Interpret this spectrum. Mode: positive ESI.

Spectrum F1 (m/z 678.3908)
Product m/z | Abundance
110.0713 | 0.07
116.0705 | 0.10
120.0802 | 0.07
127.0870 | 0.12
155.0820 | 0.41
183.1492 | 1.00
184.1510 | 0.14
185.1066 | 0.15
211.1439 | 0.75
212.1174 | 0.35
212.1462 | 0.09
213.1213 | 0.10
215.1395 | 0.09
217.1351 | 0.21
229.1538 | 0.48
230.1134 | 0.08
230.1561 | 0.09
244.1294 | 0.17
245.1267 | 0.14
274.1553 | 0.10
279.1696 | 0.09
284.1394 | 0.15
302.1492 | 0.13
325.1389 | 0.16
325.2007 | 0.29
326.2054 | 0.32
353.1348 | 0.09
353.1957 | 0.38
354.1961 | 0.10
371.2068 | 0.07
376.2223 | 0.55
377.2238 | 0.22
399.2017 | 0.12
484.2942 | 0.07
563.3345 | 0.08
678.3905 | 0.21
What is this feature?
Small ions: 116.0705 C5H10NO2+. Retention 4.2 min.

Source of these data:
Source given for the study: environmental samples
Instrument: maXis
Preparation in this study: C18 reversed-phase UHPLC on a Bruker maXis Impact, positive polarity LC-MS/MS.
Setting: cave
Material: bacterial isolate
Title: Cave Bacteria Metabolic Profiling
Keywords: Cave Bacteria
